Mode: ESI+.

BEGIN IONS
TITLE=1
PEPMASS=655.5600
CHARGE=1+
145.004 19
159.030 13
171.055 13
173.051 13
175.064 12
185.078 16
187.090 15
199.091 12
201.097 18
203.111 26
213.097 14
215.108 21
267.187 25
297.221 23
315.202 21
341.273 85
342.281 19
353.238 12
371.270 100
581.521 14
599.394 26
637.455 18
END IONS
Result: Tentative composition C43H75O4+. A better scan would help confirm this. Some main peaks are unassigned, so the spectrum may be mixed. RT = 28.0 min

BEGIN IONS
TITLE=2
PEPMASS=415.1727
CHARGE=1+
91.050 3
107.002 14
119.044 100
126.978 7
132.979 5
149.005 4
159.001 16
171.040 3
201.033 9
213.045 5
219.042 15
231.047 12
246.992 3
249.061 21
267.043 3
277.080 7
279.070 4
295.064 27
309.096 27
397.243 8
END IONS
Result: The ion is C23H27O7+. A better scan would help confirm this. Some main peaks are unassigned, so the spectrum may be mixed. RT = 27.7 min

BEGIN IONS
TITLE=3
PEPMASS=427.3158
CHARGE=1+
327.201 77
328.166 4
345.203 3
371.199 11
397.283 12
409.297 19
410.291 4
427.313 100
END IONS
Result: Ranked ion formulas (unconfirmed): C23H43N2O5+ (40% of fragment height). RT = 27.9 min

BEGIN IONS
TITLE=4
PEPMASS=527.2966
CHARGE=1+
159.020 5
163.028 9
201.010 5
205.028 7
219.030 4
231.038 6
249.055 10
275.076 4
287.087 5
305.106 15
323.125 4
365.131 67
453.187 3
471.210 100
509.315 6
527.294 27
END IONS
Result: Tentative composition C31H43O7+. A better scan would help confirm this. Some main peaks are unassigned, so the spectrum may be mixed. RT = 27.6 min

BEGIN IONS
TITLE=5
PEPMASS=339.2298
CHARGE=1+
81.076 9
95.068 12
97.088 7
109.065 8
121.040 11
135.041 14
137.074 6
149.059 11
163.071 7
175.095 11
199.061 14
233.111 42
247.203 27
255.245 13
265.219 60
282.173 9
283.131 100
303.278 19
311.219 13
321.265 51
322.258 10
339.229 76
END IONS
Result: The ion is C23H31O2+. A better scan would help confirm this. Some main peaks are unassigned, so the spectrum may be mixed. RT = 28.2 min

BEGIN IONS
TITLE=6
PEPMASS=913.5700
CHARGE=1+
282.935 26
283.939 7
284.997 4 C5H11NaO10P+
369.212 8 C16H33O9+
630.600 4
631.564 13
651.525 10
652.531 18
653.519 100
895.537 6
END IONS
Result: Probably PI 38:2, C47H87O13P, as [M+Na]+. A better scan would help confirm this. RT = 27.6 min

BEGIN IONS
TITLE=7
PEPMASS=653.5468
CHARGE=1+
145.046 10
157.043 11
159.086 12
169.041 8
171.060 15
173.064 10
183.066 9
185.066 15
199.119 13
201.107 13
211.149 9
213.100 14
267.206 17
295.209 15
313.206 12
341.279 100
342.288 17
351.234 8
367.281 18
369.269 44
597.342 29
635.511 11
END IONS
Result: Tentative composition C43H73O4+. A better scan would help confirm this. Some main peaks are unassigned, so the spectrum may be mixed. RT = 27.5 min

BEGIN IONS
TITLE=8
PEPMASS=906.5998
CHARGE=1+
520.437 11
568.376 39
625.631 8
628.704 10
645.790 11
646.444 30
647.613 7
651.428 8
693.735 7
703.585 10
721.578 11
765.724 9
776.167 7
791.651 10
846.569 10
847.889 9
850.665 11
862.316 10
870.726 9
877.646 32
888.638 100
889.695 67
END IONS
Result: Tentative composition C47H89NO13P+. Another ion of the same compound would help confirm this. Some main peaks are unassigned, so the spectrum may be mixed. RT = 28.5 min

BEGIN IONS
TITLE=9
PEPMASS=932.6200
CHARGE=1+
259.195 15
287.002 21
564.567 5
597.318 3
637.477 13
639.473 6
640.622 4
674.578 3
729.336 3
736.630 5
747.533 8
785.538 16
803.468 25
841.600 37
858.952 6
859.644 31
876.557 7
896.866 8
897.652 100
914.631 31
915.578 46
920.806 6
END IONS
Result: Tentative composition C49H91NO13P+. A better scan would help confirm this. RT = 27.9 min

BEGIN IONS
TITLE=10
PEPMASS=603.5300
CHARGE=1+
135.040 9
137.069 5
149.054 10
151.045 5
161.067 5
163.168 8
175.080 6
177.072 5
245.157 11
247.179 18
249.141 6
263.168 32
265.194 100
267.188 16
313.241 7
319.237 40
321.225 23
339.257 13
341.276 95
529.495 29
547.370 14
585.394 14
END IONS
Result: The ion is C39H71O4+. A better scan would help confirm this. RT = 28.3 min

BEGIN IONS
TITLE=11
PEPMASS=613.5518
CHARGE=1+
157.026 7
171.068 10
175.020 6
183.115 5 C14H15+
185.080 6
199.099 8
201.115 7
203.109 30
213.115 6
253.288 10 C18H37+
269.188 100 C19H25O+
271.201 12
287.184 22
291.263 9
309.219 22 C22H29O+
327.230 69 C22H31O2+
343.218 8
345.203 5
381.318 13
557.318 28
595.384 27
596.284 11
END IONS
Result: Tentative composition C41H73O3+. Another ion of the same compound would help confirm this. RT = 28.1 min

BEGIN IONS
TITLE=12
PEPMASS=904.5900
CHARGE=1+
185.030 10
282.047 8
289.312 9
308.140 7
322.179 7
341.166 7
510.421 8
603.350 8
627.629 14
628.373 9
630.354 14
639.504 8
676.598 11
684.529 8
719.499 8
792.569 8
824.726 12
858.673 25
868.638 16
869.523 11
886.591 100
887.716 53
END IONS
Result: Tentative composition C47H87NO13P+. A better scan would help confirm this. RT = 27.7 min

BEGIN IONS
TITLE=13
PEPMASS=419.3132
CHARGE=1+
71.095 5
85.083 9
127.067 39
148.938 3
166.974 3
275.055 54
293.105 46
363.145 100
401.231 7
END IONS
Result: The ion is C26H43O4+. A better scan would help confirm this. Some main peaks are unassigned, so the spectrum may be mixed. RT = 28.3 min

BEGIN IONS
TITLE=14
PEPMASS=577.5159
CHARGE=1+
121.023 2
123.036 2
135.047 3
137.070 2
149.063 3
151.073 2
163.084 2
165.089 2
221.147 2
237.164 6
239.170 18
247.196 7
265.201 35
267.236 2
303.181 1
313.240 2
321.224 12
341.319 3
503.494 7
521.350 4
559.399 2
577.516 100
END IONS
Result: Tentative composition C37H69O4+. A better scan would help confirm this. RT = 27.9 min

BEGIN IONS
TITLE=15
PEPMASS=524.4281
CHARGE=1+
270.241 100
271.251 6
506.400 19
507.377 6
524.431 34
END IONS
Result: Ranked ion formulas (unconfirmed): C31H58NO5+ (67% of fragment height). RT = 27.9 min

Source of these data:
Species: Homo sapiens
MS platform: LTQ Orbitrap Velos
Study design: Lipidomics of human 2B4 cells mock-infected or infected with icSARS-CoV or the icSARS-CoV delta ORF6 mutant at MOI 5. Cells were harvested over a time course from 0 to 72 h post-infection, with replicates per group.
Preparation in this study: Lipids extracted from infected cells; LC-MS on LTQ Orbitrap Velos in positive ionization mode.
Sample: time: 36 h post-infection; material: cells; dose: MOI 5; treatment: mock infection; method: lipidomics, positive ionization, LTQ Orbitrap Velos; strain: 2B4
Study: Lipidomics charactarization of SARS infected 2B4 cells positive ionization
